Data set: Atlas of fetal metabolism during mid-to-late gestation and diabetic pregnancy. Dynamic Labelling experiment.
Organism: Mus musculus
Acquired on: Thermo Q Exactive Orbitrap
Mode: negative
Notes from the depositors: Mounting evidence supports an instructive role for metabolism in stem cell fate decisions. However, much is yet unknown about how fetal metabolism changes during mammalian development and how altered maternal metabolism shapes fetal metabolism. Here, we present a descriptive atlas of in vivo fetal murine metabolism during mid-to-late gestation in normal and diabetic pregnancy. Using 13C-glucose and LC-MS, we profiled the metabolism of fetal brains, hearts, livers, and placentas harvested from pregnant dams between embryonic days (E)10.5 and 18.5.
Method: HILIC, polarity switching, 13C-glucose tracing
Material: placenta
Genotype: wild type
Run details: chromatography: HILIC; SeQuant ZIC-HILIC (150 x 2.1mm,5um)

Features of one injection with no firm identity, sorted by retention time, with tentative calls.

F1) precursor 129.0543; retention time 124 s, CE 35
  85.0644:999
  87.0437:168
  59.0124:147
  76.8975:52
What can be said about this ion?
Ion C6H9O3-, likely [M-H]- of C6H10O3; structure open.

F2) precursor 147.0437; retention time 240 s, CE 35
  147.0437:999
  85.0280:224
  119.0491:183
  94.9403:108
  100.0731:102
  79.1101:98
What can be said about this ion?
Composition C9H7O2-; not identified further. A better scan would help confirm this.

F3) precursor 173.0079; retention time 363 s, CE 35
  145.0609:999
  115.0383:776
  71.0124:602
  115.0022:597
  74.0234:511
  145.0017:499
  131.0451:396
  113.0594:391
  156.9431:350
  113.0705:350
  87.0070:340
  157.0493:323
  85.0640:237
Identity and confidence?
Tentative composition C6H5O6-. A better scan would help confirm this. Some main peaks are unassigned, so the spectrum may be mixed.

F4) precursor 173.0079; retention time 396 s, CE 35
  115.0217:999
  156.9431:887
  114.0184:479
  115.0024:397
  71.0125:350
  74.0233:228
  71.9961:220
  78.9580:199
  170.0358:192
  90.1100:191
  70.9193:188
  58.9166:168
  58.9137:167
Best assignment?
Composition C6H5O6-; not identified further. A better scan would help confirm this. Some main peaks are unassigned, so the spectrum may be mixed.

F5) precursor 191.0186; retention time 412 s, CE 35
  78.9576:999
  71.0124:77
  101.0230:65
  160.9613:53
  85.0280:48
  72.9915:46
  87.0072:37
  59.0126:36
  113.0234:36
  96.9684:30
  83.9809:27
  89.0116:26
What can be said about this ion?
Composition C6H7O7-; not identified further. A better scan would help confirm this. Some main peaks are unassigned, so the spectrum may be mixed.

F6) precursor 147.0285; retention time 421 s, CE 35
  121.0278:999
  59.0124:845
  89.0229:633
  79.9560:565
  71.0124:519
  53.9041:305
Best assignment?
Composition C5H7O5-; not identified further. A better scan would help confirm this.

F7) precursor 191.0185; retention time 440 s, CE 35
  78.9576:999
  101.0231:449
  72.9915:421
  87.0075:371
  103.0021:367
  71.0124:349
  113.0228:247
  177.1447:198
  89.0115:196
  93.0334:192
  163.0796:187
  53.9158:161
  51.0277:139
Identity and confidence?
Composition C6H7O7-; not identified further. A better scan would help confirm this. Some main peaks are unassigned, so the spectrum may be mixed.

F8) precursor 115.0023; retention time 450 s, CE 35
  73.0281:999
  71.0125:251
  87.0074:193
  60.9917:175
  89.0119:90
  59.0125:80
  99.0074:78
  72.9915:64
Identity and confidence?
Tentative composition C4H3O4-. Some main peaks are unassigned, so the spectrum may be mixed.

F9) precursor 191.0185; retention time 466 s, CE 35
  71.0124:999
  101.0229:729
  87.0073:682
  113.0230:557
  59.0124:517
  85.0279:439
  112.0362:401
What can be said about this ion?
Tentative composition C6H7O7-. A better scan would help confirm this.

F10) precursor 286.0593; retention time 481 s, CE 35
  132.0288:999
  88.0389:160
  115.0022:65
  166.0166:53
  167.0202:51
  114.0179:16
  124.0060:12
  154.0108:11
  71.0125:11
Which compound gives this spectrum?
Tentative composition C8H16NO8S-. A better scan would help confirm this.

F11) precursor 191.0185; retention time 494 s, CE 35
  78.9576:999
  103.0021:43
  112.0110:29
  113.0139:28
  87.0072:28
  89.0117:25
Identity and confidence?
Composition C6H7O7-; not identified further. A better scan would help confirm this. Some main peaks are unassigned, so the spectrum may be mixed.
